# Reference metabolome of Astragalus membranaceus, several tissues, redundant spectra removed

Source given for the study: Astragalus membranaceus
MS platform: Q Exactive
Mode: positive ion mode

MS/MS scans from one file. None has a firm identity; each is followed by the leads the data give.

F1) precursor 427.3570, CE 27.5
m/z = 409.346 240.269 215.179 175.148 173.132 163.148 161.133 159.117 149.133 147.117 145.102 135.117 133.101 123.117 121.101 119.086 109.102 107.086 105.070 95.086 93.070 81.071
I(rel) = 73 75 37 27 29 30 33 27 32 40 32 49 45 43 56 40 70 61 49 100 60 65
Fragments with one fitting formula: 173.132 C13H17+, 161.133 C12H17+, 159.117 C12H15+, 149.133 C11H17+, 147.117 C11H15+, 145.102 C11H13+, 135.117 C10H15+, 133.101 C10H13+, 123.117 C9H15+, 121.101 C9H13+, 119.086 C9H11+, 109.102 C8H13+, 107.086 C8H11+, 105.070 C8H9+, 95.086 C7H11+, 93.070 C7H9+.

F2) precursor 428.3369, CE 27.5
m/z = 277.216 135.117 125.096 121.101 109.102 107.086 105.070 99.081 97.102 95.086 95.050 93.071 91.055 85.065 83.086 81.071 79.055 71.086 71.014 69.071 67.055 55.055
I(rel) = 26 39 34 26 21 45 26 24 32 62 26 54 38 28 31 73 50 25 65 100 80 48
ann = - [C10H15+] [C8H13O+] [C9H13+] [C8H13+] [C8H11+] [C8H9+] [C6H11O+] [C7H13+] [C7H11+] [C6H7O+] [C7H9+] [C7H7+] [C5H9O+] [C6H11+] [C6H9+] [C6H7+] [C5H11+] [C3H3O2+] [C5H9+] [C5H7+] [C4H7+]
Best ion formula, uncertain: C24H46NO5+.

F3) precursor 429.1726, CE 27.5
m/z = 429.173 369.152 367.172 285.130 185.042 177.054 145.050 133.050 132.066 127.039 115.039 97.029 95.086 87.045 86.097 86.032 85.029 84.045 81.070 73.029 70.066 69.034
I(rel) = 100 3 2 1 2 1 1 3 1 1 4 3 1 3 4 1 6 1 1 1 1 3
Neutral losses: C2H4O2 to 369.152. Fragments with one fitting formula: 145.050 C6H9O4+, 133.050 C5H9O4+, 132.066 C5H10NO3+, 127.039 C6H7O3+, 115.039 C5H7O3+, 97.029 C5H5O2+, 87.045 C4H7O2+, 86.097 C5H12N+, 85.029 C4H5O2+, 84.045 C4H6NO+, 81.070 C6H9+. Often a marker: 86.097 (leucine or isoleucine immonium); isomers are possible.

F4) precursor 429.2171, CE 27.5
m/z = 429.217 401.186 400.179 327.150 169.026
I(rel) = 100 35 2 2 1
ann = [precursor] [C25H25N2O3+ loss of C2H4] - [C22H19N2O+] -
C27H29N2O3+; most likely C27H28N2O3 as [M+H]+. No structure assigned.
Chance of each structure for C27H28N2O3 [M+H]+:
- CCN=c1cc2oc3cc(NCC)c(C)cc3c(-c3ccccc3C(=O)OC)c-2cc1C: 0.45
- CCNc1cc2oc3cc(=NC)c(C)cc-3c(-c3ccccc3C(=O)OCC)c2cc1C: 0.04
- not listed: 0.51

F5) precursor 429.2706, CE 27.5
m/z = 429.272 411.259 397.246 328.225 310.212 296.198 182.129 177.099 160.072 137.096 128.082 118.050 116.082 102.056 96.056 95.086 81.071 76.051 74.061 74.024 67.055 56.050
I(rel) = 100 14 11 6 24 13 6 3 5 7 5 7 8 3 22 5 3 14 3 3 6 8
ann = [precursor] - [C19H33N4O5+ loss of CH4O] [C16H30N3O4+] [C16H28N3O3+] [C15H26N3O3+] [C9H16N3O+] [C5H13N4O3+] [C5H10N3O3+] [C9H13O+] [C5H10N3O+] [C4H8NO3+] [C4H10N3O+] [C4H8NO2+] [C4H6N3+] [C7H11+] [C6H9+] - [C3H8NO+] [C2H4NO2+] [C5H7+] [C3H6N+]
Best ion formula, uncertain: C20H37N4O6+.

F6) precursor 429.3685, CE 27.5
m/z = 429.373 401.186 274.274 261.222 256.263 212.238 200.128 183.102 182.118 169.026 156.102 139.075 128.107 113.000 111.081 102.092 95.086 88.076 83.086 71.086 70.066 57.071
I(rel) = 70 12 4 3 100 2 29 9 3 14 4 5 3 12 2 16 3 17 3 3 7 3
Formula candidates: C24H49N2O4+ (score 0.60, explains 72%). Top candidate: [M+H]+ of C24H48N2O4. Assuming C24H49N2O4+: main product ions: 274.274 C16H36NO2+, 256.263 C16H34NO+, 200.128 C10H18NO3+, 183.102 C10H15O3+, 139.075 C8H11O2+, 102.092 C5H12NO+, 88.076 C4H10NO+, 70.066 C4H8N+.

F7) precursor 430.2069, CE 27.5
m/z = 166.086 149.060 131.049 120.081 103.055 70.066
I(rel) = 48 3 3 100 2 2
Fragments with one fitting formula: 120.081 C8H10N+. Often a marker: 120.081 (phenylalanine immonium); isomers are possible. Formula candidates: C20H32NO9+ (score 0.89, explains 94%). Top candidate: [M+NH4]+ of C20H28O9.

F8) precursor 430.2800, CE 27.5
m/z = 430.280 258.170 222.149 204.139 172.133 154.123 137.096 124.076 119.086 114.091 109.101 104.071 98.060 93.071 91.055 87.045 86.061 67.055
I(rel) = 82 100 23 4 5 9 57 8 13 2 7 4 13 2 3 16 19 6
ann = [precursor] [C13H24NO4+] [C13H20NO2+] - [C9H18NO2+] [C9H16NO+] [C9H13O+] [C7H10NO+] [C9H11+] - [C8H13+] [C4H10NO2+] [C5H8NO+] - - [C4H7O2+] [C4H8NO+] [C5H7+]
Best ion formula, uncertain: C22H40NO7+.
